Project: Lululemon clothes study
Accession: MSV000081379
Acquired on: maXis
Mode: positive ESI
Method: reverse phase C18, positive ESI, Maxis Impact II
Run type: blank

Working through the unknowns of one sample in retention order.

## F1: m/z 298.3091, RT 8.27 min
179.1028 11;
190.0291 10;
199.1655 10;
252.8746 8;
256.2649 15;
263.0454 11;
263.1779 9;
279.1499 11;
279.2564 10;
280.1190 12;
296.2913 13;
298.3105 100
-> Best ion formula, uncertain: C19H40NO+. This scan alone may not settle the call.

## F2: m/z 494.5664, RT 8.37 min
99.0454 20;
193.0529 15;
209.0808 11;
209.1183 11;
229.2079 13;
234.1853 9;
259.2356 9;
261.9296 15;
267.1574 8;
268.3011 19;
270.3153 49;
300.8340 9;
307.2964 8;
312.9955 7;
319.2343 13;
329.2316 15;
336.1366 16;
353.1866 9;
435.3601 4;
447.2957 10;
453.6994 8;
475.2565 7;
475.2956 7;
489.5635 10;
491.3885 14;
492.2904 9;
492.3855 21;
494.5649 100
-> Best ion formula, uncertain: C34H72N+.

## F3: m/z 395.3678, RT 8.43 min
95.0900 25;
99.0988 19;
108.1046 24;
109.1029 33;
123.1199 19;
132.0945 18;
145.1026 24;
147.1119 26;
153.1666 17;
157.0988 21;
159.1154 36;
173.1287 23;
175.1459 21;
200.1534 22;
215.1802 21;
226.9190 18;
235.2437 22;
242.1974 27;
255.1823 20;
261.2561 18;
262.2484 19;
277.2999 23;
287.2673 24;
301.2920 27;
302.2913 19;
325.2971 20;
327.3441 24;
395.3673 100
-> Best ion formula, uncertain: C29H47+. This scan alone may not settle the call. Some main peaks are unassigned, so the spectrum may be mixed.

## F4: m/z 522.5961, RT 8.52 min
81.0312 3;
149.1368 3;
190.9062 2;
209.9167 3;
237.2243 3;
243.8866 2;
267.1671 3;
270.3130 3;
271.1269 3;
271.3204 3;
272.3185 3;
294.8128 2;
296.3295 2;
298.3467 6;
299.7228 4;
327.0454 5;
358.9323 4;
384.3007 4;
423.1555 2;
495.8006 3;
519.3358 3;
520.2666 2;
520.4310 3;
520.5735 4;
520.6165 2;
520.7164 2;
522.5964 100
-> Best ion formula, uncertain: C36H76N+.

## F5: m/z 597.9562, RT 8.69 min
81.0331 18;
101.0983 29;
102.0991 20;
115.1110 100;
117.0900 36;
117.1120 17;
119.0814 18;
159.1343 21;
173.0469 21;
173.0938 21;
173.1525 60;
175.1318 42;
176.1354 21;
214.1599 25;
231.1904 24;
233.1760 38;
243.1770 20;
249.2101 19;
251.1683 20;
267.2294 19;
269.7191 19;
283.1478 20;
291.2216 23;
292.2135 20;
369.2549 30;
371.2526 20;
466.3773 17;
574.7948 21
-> By mass alone: 117.1120 C4H13N4+.

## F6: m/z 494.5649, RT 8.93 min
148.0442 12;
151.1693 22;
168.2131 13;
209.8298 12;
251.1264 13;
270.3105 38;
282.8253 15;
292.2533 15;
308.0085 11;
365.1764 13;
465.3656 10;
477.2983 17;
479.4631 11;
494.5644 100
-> Best ion formula, uncertain: C34H72N+. This scan alone may not settle the call. Some main peaks are unassigned, so the spectrum may be mixed.

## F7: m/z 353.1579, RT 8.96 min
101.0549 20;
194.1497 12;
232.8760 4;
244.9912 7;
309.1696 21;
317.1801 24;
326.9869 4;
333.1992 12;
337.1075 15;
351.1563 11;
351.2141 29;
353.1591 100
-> Losses from the precursor: HCl to 317.1801, CO2 to 309.1696.

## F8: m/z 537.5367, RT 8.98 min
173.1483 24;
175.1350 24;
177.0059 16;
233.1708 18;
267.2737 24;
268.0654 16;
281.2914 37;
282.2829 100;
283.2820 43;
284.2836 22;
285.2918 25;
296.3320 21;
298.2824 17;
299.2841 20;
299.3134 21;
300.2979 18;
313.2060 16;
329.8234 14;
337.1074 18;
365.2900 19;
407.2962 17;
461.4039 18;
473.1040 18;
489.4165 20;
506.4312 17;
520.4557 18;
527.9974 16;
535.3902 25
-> Best ion formula, uncertain: C34H69N2O2+. This scan alone may not settle the call. Some main peaks are unassigned, so the spectrum may be mixed.

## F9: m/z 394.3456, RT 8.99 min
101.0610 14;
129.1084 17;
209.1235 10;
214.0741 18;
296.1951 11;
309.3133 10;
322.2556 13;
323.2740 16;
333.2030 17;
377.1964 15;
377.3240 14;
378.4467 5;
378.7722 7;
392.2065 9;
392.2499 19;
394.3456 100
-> Best ion formula, uncertain: C28H44N+. This scan alone may not settle the call.

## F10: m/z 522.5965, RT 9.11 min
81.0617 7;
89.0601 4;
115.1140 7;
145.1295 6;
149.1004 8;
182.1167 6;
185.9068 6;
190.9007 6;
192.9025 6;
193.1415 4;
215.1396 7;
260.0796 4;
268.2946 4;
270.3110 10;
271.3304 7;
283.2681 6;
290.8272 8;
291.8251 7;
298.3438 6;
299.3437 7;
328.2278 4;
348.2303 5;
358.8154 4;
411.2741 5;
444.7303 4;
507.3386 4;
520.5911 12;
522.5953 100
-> Best ion formula, uncertain: C36H76N+.

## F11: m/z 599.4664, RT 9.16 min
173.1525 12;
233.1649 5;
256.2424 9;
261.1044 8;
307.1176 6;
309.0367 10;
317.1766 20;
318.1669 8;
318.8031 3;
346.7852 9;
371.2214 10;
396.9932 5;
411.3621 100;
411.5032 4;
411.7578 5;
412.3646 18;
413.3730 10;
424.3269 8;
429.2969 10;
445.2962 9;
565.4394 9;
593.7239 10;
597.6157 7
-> Best ion formula, uncertain: C38H63O5+. This scan alone may not settle the call.
Ranked candidates for C38H62O5 [M+H]+: CCC(CCC(C)C1CCC2C3C(=O)C=C4CC(OC(=O)CCCCCCCC(=O)O)CCC4(C)C3CCC12C)C(C)C (in silico) 0.10; none of these 0.90
Peaks: 445.2962 C27H41O5+ (C11H22 lost); 429.2969 C27H41O4+ (C11H22O lost); 411.3621 C29H47O+ (C9H16O4 lost); 371.2214 C23H31O4+; 317.1766 C19H25O4+; 173.1525 C10H21O2+

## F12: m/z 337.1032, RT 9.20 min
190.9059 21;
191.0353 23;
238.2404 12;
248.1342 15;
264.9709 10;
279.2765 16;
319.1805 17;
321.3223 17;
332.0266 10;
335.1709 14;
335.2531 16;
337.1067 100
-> Best ion formula, uncertain: C18H18NaO5+. Another ion of the same compound would help confirm this.

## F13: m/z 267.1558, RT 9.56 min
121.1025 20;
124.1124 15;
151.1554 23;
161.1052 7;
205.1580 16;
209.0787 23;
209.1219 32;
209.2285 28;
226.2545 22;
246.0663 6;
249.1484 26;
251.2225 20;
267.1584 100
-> Best ion formula, uncertain: C15H23O4+. This scan alone may not settle the call.

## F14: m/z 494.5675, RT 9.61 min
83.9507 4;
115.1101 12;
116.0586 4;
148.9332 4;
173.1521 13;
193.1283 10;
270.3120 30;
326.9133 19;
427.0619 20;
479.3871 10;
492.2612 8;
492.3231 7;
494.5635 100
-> Best ion formula, uncertain: C34H72N+. This scan alone may not settle the call.

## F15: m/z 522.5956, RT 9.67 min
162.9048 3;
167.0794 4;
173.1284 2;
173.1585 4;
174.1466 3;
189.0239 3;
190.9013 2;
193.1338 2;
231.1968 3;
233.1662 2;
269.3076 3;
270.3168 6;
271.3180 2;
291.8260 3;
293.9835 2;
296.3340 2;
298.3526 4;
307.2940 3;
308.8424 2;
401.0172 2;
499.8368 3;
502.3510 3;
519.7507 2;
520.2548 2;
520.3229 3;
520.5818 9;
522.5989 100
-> Best ion formula, uncertain: C36H76N+.
